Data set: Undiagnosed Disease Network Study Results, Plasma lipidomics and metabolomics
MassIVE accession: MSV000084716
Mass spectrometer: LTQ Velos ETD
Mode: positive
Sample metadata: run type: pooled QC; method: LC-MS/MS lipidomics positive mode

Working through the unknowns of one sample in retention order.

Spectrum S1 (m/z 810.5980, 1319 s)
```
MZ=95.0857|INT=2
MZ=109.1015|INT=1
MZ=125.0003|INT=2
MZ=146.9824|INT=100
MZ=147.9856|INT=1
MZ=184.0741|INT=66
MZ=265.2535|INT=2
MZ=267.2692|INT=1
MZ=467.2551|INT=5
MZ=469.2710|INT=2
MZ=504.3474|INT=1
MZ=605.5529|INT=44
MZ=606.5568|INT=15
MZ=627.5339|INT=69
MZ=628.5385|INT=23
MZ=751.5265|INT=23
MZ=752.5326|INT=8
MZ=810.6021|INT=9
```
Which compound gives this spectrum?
Composition C44H86NNaO8P+; not identified further. A better scan would help confirm this. Estimated probability 0.92.
Fragment ions: 810.6021 precursor | 751.5265 C41H77NaO8P+ (loss of C3H9N) | 605.5529 C39H73O4+ | 467.2551 C23H41NaO6P+ | 146.9824 C2H5NaO4P+

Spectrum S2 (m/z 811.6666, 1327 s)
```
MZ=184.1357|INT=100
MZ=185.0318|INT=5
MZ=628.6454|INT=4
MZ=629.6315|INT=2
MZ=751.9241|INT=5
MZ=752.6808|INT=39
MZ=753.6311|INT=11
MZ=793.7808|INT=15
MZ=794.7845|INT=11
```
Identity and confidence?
Ion formula probably C47H92N2O6P+. A better scan would help confirm this. Much of the strong signal is not assigned to this ion.

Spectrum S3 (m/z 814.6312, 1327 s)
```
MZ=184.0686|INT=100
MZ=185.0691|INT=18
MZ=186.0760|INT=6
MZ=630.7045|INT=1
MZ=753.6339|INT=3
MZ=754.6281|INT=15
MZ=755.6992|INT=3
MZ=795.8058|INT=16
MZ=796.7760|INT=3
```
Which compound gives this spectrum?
Ion formula probably C46H89NO8P+. A better scan would help confirm this. Much of the strong signal is not assigned to this ion.

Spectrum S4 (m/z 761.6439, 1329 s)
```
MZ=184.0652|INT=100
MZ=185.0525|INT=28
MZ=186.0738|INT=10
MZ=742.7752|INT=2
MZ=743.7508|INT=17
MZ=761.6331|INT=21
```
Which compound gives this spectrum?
Tentatively the lipid SM 38:1;O2 (C43H87N2O6P, [M+H]+). What was isolated is the M+2 isotope of that ion. Estimated probability 0.51.

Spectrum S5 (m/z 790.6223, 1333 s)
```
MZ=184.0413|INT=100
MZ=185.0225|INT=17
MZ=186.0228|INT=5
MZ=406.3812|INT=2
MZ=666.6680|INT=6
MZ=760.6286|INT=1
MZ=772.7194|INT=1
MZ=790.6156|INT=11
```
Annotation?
Ion formula probably C44H87NO8P+. What was isolated is the M+2 isotope of that ion.

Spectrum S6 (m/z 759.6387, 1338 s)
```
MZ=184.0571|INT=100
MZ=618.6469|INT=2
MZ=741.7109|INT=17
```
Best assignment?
Ion formula probably C43H88N2O6P+. A better scan would help confirm this. Much of the strong signal is not assigned to this ion.

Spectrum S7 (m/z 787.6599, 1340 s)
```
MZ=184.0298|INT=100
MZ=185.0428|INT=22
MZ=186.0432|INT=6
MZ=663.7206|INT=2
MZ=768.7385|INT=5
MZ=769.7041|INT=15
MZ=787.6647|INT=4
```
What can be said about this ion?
Ion formula probably C45H90N2O6P+. What was isolated is the M+2 isotope of that ion.

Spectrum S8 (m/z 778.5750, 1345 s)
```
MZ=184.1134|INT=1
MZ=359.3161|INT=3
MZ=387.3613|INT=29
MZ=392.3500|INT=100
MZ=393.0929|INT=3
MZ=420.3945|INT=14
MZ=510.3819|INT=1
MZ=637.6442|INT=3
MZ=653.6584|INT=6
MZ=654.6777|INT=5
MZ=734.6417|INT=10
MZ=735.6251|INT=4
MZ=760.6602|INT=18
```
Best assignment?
Composition C45H81NO7P+; not identified further. A better scan would help confirm this.

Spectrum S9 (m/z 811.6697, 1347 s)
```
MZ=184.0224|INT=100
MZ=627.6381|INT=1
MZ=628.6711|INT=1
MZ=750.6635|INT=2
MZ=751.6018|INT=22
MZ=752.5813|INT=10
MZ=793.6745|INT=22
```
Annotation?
Ion formula probably C47H92N2O6P+. A better scan would help confirm this.

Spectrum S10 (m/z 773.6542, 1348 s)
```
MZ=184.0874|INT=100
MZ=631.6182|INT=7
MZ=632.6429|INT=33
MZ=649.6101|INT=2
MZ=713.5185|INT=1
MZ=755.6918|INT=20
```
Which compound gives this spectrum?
Ion formula probably C44H90N2O6P+. A better scan would help confirm this.

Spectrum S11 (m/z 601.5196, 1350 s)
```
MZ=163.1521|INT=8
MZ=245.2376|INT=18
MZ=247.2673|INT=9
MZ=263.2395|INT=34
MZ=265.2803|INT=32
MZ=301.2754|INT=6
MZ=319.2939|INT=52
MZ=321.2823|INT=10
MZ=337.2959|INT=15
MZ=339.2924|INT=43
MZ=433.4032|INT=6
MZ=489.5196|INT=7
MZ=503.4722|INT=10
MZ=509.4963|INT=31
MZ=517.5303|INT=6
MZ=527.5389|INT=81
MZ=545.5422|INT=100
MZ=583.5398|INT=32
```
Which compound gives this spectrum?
Ion formula probably C39H69O4+.

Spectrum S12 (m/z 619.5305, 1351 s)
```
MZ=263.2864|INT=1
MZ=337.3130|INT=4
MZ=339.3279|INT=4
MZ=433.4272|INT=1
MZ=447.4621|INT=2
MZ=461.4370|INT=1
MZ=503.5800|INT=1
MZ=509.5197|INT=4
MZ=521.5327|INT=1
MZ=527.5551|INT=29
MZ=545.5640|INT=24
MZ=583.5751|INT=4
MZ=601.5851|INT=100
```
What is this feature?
Reads as inorganic or metal-containing ion. Estimated probability 0.80.

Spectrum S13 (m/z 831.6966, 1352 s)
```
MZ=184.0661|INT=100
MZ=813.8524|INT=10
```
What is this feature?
Ion formula probably C47H96N2O7P+. A better scan would help confirm this.

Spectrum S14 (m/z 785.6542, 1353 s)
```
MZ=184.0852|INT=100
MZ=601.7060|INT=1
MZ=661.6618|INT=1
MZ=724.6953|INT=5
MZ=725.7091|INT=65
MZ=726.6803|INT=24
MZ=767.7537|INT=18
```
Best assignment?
Ion formula probably C45H90N2O6P+. A better scan would help confirm this.

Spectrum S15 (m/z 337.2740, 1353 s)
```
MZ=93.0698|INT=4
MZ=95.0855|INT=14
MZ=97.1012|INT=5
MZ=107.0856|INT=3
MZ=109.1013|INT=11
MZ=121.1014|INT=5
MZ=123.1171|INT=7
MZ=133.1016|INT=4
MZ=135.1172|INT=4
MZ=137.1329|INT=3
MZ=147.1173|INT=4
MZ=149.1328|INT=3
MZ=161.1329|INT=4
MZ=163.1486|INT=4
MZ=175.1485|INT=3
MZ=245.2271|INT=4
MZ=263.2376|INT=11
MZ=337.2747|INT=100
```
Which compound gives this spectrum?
Tentatively the lipid MG 18:2 (C21H38O4, [M+H-H2O]+). Estimated probability 0.65.
Fragment ions: 337.2747 precursor | 263.2376 C18H31O+ (loss of C3H6O2) | 245.2271 C18H29+ (loss of C3H8O3) | 175.1485 C13H19+ | 163.1486 C12H19+ | 161.1329 C12H17+ | 149.1328 C11H17+ | 147.1173 C11H15+ | 137.1329 C10H17+ | 135.1172 C10H15+ | 133.1016 C10H13+ | 123.1171 C9H15+ | 121.1014 C9H13+ | 109.1013 C8H13+ | 107.0856 C8H11+ | 97.1012 C7H13+ | 95.0855 C7H11+ | 93.0698 C7H9+
